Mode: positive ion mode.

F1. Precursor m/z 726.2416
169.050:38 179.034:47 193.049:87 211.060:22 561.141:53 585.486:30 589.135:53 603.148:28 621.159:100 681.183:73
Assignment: Neutral losses: C2H7N to 681.183. Elutes at 316 s.

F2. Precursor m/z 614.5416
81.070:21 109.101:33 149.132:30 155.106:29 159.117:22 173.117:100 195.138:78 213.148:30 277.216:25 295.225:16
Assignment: Fragments with one fitting formula: 159.117 C12H15+, 149.132 C11H17+, 109.101 C8H13+, 81.070 C6H9+. Elutes at 397 s.

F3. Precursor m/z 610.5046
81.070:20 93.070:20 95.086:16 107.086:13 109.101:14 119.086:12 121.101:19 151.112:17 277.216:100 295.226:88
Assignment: C36H68NO6+; most likely C36H64O6 as [M+NH4]+. No structure assigned. Estimated probability 0.73. Elutes at 368 s.
Annotated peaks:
- 81.070 = C6H9+
- 93.070 = C7H9+
- 95.086 = C7H11+
- 107.086 = C8H11+
- 109.101 = C8H13+
- 119.086 = C9H11+
- 121.101 = C9H13+
- 151.112 = C10H15O+
- 277.216 = C18H29O2+
- 295.226 = C18H31O3+

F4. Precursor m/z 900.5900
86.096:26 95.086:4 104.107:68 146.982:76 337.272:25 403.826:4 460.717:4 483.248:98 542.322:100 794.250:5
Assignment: Fragments with one fitting formula: 104.107 C5H14NO+, 86.096 C5H12N+. Elutes at 301 s.

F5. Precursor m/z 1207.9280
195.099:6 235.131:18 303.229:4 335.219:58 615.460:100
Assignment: Tentative composition C72H128NaO12+. This ion alone may not settle the call. Some main peaks are unassigned, so the spectrum may be mixed. Elutes at 360 s.

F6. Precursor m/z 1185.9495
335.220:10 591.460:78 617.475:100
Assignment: Tentative composition C72H129O12+. This ion alone may not settle the call. Some main peaks are unassigned, so the spectrum may be mixed. Elutes at 366 s.

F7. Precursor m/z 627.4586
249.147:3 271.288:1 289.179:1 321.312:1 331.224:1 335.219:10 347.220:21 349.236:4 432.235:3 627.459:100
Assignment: Formula candidates: C34H63N2O8+, score 0.37; C37H64NaO6+, score 0.10. Elutes at 364 s.

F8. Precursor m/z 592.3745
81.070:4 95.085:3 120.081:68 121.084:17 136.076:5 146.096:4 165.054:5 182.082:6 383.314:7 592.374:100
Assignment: Tentative composition C35H50N3O5+. Estimated probability 0.51. Elutes at 331 s.
Annotated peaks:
- 81.070 = C6H9+
- 95.085 = C7H11+
- 120.081 = C8H10N+
- 136.076 = C8H10NO+
- 146.096 = C10H12N+
- 165.054 = C9H9O3+
- 182.082 = C9H12NO3+
- 592.374 = precursor

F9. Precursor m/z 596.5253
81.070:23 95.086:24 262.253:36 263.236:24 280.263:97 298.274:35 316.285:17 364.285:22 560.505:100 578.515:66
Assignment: Tentatively the lipid Cer 36:2;O4 (C36H69NO5, [M+H]+). Estimated probability 0.61. Elutes at 378 s.
Annotated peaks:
- 81.070 = C6H9+
- 95.086 = C7H11+
- 262.253 = C18H32N+
- 263.236 = C18H31O+
- 280.263 = C18H34NO+
- 298.274 = C18H36NO2+
- 316.285 = C18H38NO3+
- 560.505 = C36H66NO3+ (loss of 2 H2O)
- 578.515 = C36H68NO4+ (loss of H2O)

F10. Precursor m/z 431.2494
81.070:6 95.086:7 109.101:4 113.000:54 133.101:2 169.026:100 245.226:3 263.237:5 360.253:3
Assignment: Fragments with one fitting formula: 95.086 C7H11+, 81.070 C6H9+. Elutes at 320 s.

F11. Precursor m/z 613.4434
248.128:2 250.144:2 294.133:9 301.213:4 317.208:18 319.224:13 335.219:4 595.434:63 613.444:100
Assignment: C36H62NaO6+; most likely C36H62O6 as [M+Na]+. No structure assigned. Estimated probability 0.75. Elutes at 341 s.
Annotated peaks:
- 301.213 = C18H30NaO2+
- 317.208 = C18H30NaO3+
- 319.224 = C18H32NaO3+
- 335.219 = C18H32NaO4+
- 595.434 = C36H60NaO5+ (loss of H2O)
- 613.444 = precursor

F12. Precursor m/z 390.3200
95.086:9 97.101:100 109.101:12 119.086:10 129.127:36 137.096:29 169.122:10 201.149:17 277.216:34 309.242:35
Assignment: Tentative composition C21H44NO5+. Estimated probability 0.59. Elutes at 333 s.
Annotated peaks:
- 95.086 = C7H11+
- 97.101 = C7H13+
- 109.101 = C8H13+
- 119.086 = C9H11+
- 129.127 = C8H17O+
- 137.096 = C9H13O+
- 169.122 = C10H17O2+
- 201.149 = C11H21O3+ (loss of C10H23NO2)
- 277.216 = C18H29O2+ (loss of C3H15NO3)
- 309.242 = C19H33O3+ (loss of C2H11NO2)

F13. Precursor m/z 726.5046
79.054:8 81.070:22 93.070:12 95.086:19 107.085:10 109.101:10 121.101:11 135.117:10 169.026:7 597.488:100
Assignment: Tentatively CCC=CCC=CCC=CCCCCCCCC(=O)OC(COC(=O)CCCCCCCC=CCC=CCCCCC)COP(=O)(O)OC or a related isomer (C40H69O8P, [M+NH4]+). Estimated probability 0.65. Elutes at 406 s.
Ranked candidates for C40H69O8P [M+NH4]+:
- CCC=CCC=CCC=CCCCCCCCC(=O)OC(COC(=O)CCCCCCCC=CCC=CCCCCC)COP(=O)(O)OC (65%)
- CCC=CCC=CCC=CCCCCCCCCCC(=O)OC(COC(=O)CCCCCCCC=CCC=CCCC)COP(=O)(O)OC (4%)
- something else (31%)
Annotated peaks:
- 79.054 = C6H7+
- 81.070 = C6H9+
- 93.070 = C7H9+
- 95.086 = C7H11+
- 107.085 = C8H11+
- 109.101 = C8H13+
- 121.101 = C9H13+
- 135.117 = C10H15+
- 169.026 = C4H10O5P+

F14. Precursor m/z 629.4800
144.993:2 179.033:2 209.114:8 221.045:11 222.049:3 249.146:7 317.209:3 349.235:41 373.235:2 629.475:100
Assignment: Tentative composition C35H66NO8+. The selected precursor is its M+1 isotope peak. Elutes at 383 s.

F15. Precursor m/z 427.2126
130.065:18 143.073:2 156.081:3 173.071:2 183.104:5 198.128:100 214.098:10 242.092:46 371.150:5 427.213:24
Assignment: Formula candidates: C26H27N4O2+, score 0.53. The first would be C26H26N4O2 as [M+H]+. Assuming C26H27N4O2+: fragment formulas: 371.150 C22H19N4O2+, 242.092 C13H12N3O2+, 214.098 C12H12N3O+, 198.128 C14H16N+, 130.065 C9H8N+. Elutes at 308 s.

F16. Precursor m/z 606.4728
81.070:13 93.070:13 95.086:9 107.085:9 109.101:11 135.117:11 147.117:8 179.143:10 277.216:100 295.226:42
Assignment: Tentatively the lipid FA 18:3;O (C18H30O3, [2M+NH4]+). This ion alone may not settle the call. Estimated probability 0.64. Elutes at 352 s.
Annotated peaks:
- 81.070 = C6H9+
- 93.070 = C7H9+
- 95.086 = C7H11+
- 107.085 = C8H11+
- 109.101 = C8H13+
- 135.117 = C10H15+
- 147.117 = C11H15+
- 179.143 = C12H19O+
- 277.216 = C18H29O2+
- 295.226 = C18H31O3+

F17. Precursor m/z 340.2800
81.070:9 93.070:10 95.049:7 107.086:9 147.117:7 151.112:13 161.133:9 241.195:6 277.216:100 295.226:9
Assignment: Fragments with one fitting formula: 107.086 C8H11+, 95.049 C6H7O+, 93.070 C7H9+, 81.070 C6H9+. Elutes at 318 s.

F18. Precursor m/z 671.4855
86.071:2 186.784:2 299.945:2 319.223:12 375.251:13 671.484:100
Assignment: Tentative composition C39H68NaO7+. Estimated probability 0.65. Elutes at 356 s.
Annotated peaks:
- 319.223 = C18H32NaO3+
- 375.251 = C21H36NaO4+
- 671.484 = precursor

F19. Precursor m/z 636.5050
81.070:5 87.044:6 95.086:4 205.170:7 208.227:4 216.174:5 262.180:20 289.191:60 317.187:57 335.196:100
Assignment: Fragments with one fitting formula: 87.044 C4H7O2+, 81.070 C6H9+. Elutes at 353 s.

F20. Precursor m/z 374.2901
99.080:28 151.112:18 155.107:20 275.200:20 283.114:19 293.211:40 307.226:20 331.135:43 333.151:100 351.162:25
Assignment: C20H40NO5+; most likely C20H36O5 as [M+NH4]+. No structure assigned. Some main peaks are unassigned, so the spectrum may be mixed. Elutes at 311 s.

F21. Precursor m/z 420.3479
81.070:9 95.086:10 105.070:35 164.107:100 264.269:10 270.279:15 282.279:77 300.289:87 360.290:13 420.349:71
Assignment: C26H46NO3+; most likely C26H45NO3 as [M+H]+. No structure assigned. Estimated probability 0.75. Elutes at 323 s.
Annotated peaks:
- 81.070 = C6H9+
- 95.086 = C7H11+
- 105.070 = C8H9+
- 164.107 = C10H14NO+
- 264.269 = C18H34N+ (loss of C8H12O3)
- 270.279 = C17H36NO+ (loss of C9H10O2)
- 282.279 = C18H36NO+ (loss of C8H10O2)
- 300.289 = C18H38NO2+ (loss of C8H8O)
- 360.290 = C23H38NO2+ (loss of C3H8O)
- 420.349 = precursor

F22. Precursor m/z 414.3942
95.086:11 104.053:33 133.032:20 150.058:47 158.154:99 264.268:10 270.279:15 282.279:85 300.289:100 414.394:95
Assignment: Likely the lipid Cer 25:0;O2 (C25H51NO3, [M+H]+). Estimated probability 0.77. Elutes at 340 s.
Annotated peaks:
- 95.086 = C7H11+
- 158.154 = C9H20NO+
- 270.279 = C17H36NO+ (loss of C8H16O2)
- 282.279 = C18H36NO+ (loss of C7H16O2)
- 300.289 = C18H38NO2+ (loss of C7H14O)
- 414.394 = precursor

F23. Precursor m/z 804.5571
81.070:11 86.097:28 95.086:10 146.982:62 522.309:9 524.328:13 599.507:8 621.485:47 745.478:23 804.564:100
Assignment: Fragments with one fitting formula: 95.086 C7H11+, 86.097 C5H12N+, 81.070 C6H9+. Elutes at 426 s.

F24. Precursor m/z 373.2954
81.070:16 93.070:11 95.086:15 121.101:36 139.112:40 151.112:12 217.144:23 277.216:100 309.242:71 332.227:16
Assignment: Tentative composition C21H41O5+. Estimated probability 0.57. Elutes at 332 s.
Annotated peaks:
- 81.070 = C6H9+
- 93.070 = C7H9+
- 95.086 = C7H11+
- 121.101 = C9H13+
- 139.112 = C9H15O+
- 151.112 = C10H15O+
- 217.144 = C11H21O4+ (loss of C10H20O)
- 277.216 = C18H29O2+ (loss of C3H12O3)
- 309.242 = C19H33O3+ (loss of C2H8O2)

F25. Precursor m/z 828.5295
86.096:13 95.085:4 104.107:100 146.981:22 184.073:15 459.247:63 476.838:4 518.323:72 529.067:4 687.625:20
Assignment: Fragments with one fitting formula: 104.107 C5H14NO+, 86.096 C5H12N+. Elutes at 309 s.

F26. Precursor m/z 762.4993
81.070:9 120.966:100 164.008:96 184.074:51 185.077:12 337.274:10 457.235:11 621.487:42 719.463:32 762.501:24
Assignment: Composition C41H74NNaO8P+; not identified further. Likely class: Glycerophospholipids. Estimated probability 0.94. Elutes at 372 s.
Annotated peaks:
- 81.070 = C6H9+
- 164.008 = C2H8NNaO4P+
- 337.274 = C21H37O3+
- 719.463 = C39H69NaO8P+ (loss of C2H5N)
- 762.501 = precursor

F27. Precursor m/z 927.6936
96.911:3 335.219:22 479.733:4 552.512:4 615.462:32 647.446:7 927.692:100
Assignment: Tentative composition C54H96NaO10+. Elutes at 375 s.
Annotated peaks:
- 335.219 = C18H32NaO4+
- 647.446 = C36H64NaO8+
- 927.692 = precursor

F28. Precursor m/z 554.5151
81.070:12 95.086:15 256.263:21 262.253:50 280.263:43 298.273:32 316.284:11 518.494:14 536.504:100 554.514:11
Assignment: Tentatively the lipid Cer 34:1;O3 (C34H67NO4, [M+H]+). Estimated probability 0.50. Elutes at 405 s.
Annotated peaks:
- 81.070 = C6H9+
- 95.086 = C7H11+
- 256.263 = C16H34NO+
- 262.253 = C18H32N+
- 280.263 = C18H34NO+
- 298.273 = C18H36NO2+
- 316.284 = C18H38NO3+
- 518.494 = C34H64NO2+ (loss of 2 H2O)
- 536.504 = C34H66NO3+ (loss of H2O)
- 554.514 = precursor

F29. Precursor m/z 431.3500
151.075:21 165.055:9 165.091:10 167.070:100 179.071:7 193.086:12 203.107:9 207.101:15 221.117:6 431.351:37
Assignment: Tentative composition C28H47O3+. Estimated probability 0.78. Elutes at 390 s.
Ranked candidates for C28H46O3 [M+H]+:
- CC(=CCC1=C(O)C(C)=C(C)C(=O)C1=O)CCCC(C)CCCC(C)CCCC(C)C (14%)
- CC1=C(C)C2=C(CCC(C)(CCCC(C)CCCC(C)CCCC(C)C)O2)C(=O)C1=O (12%)
- something else (74%)
Annotated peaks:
- 151.075 = C9H11O2+
- 165.055 = C9H9O3+
- 165.091 = C10H13O2+
- 167.070 = C9H11O3+
- 179.071 = C10H11O3+
- 193.086 = C11H13O3+
- 203.107 = C13H15O2+
- 207.101 = C12H15O3+
- 221.117 = C13H17O3+
- 431.351 = precursor

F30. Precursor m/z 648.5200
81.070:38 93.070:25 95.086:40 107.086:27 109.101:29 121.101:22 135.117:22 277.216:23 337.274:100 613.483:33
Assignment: Tentative composition C39H70NO6+. Elutes at 380 s.
Annotated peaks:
- 81.070 = C6H9+
- 93.070 = C7H9+
- 95.086 = C7H11+
- 107.086 = C8H11+
- 109.101 = C8H13+
- 121.101 = C9H13+
- 135.117 = C10H15+
- 277.216 = C18H29O2+
- 337.274 = C21H37O3+
- 613.483 = C39H65O5+ (loss of H2O + NH3)

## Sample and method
Sample origin: Zea mays, Bacillus subtilis
Mass spectrometer: Q-Exactive
Preparation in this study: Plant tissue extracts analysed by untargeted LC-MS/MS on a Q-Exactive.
Material: seed
Time: time point T4
Data set: Corn Time Laps II
